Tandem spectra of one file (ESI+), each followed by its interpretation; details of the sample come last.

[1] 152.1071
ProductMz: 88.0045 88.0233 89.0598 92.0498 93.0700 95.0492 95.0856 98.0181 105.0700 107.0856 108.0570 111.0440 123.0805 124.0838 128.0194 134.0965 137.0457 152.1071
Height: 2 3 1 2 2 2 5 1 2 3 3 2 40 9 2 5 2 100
ann: - - - [C6H6N+] [C7H9+] [C6H7O+] [C7H11+] - [C8H9+] [C8H11+] - - [C8H11O+] - - [C9H12N+] - [precursor]
Assignment: Ion C9H14NO+, likely [M+H]+ of C9H13NO; structure open. Estimated probability 0.78. It comes off at 2.6 min.
Structure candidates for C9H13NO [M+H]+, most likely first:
1-azatricyclo[3.3.1.13,7]decan-4-one, O=C1C2CC3CC1CN(C3)C2: 0.13
3,5,7-trimethyl-1,3-dihydroazepin-2-one, CC1=CC(C)C(=O)NC(C)=C1: 0.06
2-Acetyl-3-ethylidene-3,4,5,6-tetrahydropyridine, CC=C1CCCN=C1C(C)=O: 0.05
something else: 0.76

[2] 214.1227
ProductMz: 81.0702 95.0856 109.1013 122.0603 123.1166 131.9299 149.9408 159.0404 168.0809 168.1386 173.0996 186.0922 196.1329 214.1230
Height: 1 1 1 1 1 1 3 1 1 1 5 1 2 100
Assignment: Ion formula probably C14H16NO+. This ion alone may not settle the call. It comes off at 2.5 min.

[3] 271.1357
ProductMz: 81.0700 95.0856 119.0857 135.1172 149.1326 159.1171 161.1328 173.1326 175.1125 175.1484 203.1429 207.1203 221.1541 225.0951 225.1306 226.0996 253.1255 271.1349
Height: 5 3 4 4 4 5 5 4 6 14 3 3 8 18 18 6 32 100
ann: [C6H9+] [C7H11+] [C9H11+] [C10H15+] [C11H17+] [C12H15+] [C12H17+] [C13H17+] [C12H15O+] [C13H19+] [C14H19O+] [C13H19S+] [C14H21O2+] [C12H17O2S+] [C13H21OS+] - [C14H21O2S+] [precursor]
Assignment: Ion C14H23O3S+, likely [M+H]+ of C14H22O3S; structure open. Estimated probability 0.82. It comes off at 2.5 min.

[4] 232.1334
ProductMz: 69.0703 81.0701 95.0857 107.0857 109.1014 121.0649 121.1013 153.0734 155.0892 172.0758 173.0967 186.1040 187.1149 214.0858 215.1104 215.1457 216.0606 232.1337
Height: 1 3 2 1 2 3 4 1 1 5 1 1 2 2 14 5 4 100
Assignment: Ion formula C14H18NO2+; adduct and structure open. It comes off at 2.4 min.

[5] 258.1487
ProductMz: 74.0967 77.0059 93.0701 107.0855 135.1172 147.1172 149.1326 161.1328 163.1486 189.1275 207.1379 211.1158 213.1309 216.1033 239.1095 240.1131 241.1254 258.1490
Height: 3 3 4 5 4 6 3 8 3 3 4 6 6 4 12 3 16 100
ann: [C4H12N+] - [C7H9+] [C8H11+] [C10H15+] [C11H15+] [C11H17+] [C12H17+] - [C13H17O+] - - - [C13H14NO2+] - - - [precursor]
Assignment: Ion formula probably C16H20NO2+. Estimated probability 0.84. It comes off at 2.4 min.

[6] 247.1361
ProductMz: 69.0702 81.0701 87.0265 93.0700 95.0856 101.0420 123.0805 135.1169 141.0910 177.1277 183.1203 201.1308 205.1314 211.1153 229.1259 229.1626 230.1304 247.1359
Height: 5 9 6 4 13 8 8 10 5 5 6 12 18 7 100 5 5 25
ann: [C5H9+] [C6H9+] [C4H7S+] [C7H9+] [C7H11+] [C5H9S+] [C8H11O+] [C10H15+] [C8H13O2+] [C12H17O+] [C11H19S+] [C11H21OS+] - [C12H19OS+] [C12H21O2S+] - - [precursor]
Assignment: Ion formula probably C12H23O3S+. Estimated probability 0.82. It comes off at 2.5 min.

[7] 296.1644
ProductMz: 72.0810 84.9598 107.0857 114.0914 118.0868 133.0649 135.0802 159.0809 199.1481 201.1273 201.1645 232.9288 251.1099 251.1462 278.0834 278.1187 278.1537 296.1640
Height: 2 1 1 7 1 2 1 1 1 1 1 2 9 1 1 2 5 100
ann: [C4H10N+] - [C8H11+] [C6H12NO+] [C5H12NO2+] [C9H9O+] [C9H11O+] [C11H11O+] [C15H19+] [C14H17O+] - - - - - - [C19H20NO+] [precursor]
Assignment: Ion formula probably C19H22NO2+. Estimated probability 0.55. It comes off at 2.5 min.

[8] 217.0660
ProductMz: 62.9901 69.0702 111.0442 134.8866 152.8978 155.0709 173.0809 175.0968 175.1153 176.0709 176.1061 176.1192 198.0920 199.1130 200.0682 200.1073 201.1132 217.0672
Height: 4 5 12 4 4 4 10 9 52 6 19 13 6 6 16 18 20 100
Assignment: Ion formula C11H14NaOS+; adduct and structure open. This ion alone may not settle the call. It comes off at 2.7 min.

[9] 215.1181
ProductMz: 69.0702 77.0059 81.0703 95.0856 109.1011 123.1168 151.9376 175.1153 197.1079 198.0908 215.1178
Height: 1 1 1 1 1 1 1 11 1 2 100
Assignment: Precursor loses NH3 to 198.0908. By mass alone: 123.1168 C9H15+, 109.1011 C8H13+, 95.0856 C7H11+, 81.0703 C6H9+, 69.0702 C5H9+. It comes off at 2.6 min.

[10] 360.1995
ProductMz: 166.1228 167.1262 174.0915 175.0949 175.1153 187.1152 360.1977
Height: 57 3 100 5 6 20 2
ann: [C10H16NO+] - [C11H12NO+] - - - [precursor]
Assignment: Ion formula probably C15H31NNaO7+. This ion alone may not settle the call. Estimated probability 0.57. It comes off at 2.6 min.

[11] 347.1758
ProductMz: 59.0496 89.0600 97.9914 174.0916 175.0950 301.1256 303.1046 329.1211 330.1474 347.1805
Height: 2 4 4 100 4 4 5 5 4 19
ann: - - - [C11H12NO+] - - - - - -
Assignment: Ion formula probably C22H23N2O2+. Estimated probability 0.73. It comes off at 2.7 min.

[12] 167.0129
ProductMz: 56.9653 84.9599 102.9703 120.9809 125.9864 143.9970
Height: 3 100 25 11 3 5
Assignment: Likely calcium adduct ion: CaC5H7N2O2+. Estimated probability 0.89. It comes off at 2.4 min.

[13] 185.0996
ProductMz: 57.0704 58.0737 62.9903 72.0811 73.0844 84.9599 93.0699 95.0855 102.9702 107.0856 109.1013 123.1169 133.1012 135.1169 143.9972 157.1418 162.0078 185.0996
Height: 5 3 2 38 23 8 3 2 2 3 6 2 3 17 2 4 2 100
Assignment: Ion formula probably C10H17OS+. It comes off at 2.5 min.

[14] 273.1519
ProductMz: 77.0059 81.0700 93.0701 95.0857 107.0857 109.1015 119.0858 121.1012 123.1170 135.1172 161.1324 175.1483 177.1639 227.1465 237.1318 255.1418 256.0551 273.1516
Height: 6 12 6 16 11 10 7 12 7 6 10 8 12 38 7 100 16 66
ann: [C2H5OS+] [C6H9+] [C7H9+] [C7H11+] [C8H11+] [C8H13+] [C9H11+] [C9H13+] [C9H15+] [C10H15+] [C12H17+] [C13H19+] [C13H21+] [C13H23OS+] [C14H21OS+] [C14H23O2S+] - [precursor]
Assignment: Ion C14H25O3S+, likely [M+H]+ of C14H24O3S; structure open. Estimated probability 0.86. It comes off at 2.7 min.

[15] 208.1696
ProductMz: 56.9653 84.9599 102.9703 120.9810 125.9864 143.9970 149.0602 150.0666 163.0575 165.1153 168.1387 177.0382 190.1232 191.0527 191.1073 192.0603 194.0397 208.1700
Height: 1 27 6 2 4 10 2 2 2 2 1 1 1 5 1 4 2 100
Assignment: Ion formula probably C13H22NO+. This ion alone may not settle the call. It comes off at 2.5 min.

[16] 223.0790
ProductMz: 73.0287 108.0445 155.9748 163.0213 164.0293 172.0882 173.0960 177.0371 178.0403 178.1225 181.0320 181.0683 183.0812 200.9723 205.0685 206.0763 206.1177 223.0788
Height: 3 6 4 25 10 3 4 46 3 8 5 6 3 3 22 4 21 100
ann: [C3H5O2+] - - [C9H7OS+] [C9H8OS+•] - [C12H13O+] [C10H9OS+] - - [C9H9O2S+] [C10H13OS+] - - [C12H13OS+] - - [precursor]
Assignment: Ion C12H15O2S+, likely [M+H]+ of C12H14O2S; structure open. Estimated probability 0.84. It comes off at 2.4 min.

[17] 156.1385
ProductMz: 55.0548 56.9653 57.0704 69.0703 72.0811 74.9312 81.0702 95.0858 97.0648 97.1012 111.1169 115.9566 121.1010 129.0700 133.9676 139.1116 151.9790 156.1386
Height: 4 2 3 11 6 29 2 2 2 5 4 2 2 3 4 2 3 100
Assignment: Ion formula probably C9H18NO+. This scan alone may not settle the call. It comes off at 2.7 min.

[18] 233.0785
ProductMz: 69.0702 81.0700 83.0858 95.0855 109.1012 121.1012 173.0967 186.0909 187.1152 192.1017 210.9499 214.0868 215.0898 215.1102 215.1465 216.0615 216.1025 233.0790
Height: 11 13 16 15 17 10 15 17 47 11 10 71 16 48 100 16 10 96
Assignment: Ion formula C11H14NaO4+; adduct and structure open. This scan alone may not settle the call. It comes off at 2.5 min.

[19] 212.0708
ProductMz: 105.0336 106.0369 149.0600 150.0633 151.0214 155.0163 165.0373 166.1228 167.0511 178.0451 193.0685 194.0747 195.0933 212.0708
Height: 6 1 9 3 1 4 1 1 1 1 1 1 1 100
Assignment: Ion formula probably C13H10NO2+. It comes off at 2.5 min.

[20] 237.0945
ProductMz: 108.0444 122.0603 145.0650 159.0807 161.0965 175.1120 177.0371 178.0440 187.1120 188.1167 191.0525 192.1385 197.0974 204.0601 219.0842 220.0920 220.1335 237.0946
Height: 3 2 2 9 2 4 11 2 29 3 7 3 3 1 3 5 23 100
ann: - - [C10H9O+] [C11H11O+] [C11H13O+] [C12H15O+] [C10H9OS+] - [C13H15O+] - [C11H11OS+] - - - [C13H15OS+] [C13H16OS+•] - [precursor]
Assignment: Ion formula probably C13H17O2S+. Estimated probability 0.62. It comes off at 2.5 min.

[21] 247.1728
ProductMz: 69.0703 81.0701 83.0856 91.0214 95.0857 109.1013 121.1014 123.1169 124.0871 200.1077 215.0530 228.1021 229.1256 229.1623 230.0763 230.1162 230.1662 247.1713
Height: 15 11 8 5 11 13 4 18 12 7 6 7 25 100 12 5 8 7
ann: [C5H9+] [C6H9+] [C6H11+] [C3H7OS+] [C7H11+] [C8H13+] [C9H13+] [C9H15+] - - - - - [C13H25OS+] - - - [precursor]
Assignment: Ion formula probably C13H27O2S+. Estimated probability 0.51. It comes off at 2.6 min.

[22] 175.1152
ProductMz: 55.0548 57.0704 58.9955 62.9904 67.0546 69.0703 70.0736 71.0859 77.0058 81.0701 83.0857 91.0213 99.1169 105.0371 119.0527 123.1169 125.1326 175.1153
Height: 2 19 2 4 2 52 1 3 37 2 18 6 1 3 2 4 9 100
ann: [C4H7+] [C4H9+] - [CH3OS+] - [C5H9+] - [C5H11+] [C2H5OS+] [C6H9+] [C6H11+] [C3H7OS+] - [C4H9OS+] - [C9H15+] [C9H17+] [precursor]
Assignment: Ion C9H19OS+, likely [M+H]+ of C9H18OS; structure open. Estimated probability 0.78. It comes off at 2.5 min.

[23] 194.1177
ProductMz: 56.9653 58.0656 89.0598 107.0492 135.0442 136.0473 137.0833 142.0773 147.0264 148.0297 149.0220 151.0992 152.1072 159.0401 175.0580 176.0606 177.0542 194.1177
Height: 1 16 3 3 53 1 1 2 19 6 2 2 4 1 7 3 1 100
ann: - [C3H8N+] - [C7H7O+] [C8H7O2+] - - - - - - - [C9H14NO+] - - - - [precursor]
Assignment: Ion C11H16NO2+, likely [M]+ of C11H16NO2; structure open. Estimated probability 0.82. It comes off at 2.4 min.
Structure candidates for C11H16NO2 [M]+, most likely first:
(4-carboxyphenyl)methyl-trimethylazanium, C[N+](C)(C)Cc1ccc(C(=O)O)cc1: 0.56
(3-carboxyphenyl)methyl-trimethylazanium, C[N+](C)(C)Cc1cccc(C(=O)O)c1: 0.06
something else: 0.38

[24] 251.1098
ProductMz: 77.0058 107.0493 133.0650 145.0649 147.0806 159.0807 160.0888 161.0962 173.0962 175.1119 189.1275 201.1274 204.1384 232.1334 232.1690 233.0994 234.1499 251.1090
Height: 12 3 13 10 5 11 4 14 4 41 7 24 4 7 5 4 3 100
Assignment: Formula candidates: C14H19O2S+ 0.47. Precursor loses H2O to 233.0994. By mass alone: 107.0493 C7H7O+. It comes off at 2.4 min.

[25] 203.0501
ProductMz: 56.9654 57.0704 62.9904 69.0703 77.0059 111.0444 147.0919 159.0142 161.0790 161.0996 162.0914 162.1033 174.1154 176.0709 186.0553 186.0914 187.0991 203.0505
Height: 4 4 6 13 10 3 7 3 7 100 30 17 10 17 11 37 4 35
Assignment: Ion formula C10H12NaOS+; adduct and structure open. This ion alone may not settle the call. It comes off at 2.3 min.

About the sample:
Source given for the study: environmental samples
MS platform: Q Exactive
Preparation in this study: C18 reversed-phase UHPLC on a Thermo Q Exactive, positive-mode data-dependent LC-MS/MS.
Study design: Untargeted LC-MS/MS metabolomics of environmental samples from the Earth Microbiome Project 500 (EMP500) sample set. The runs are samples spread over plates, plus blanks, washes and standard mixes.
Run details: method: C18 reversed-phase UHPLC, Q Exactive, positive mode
Project: EMP 500 Metabolomics
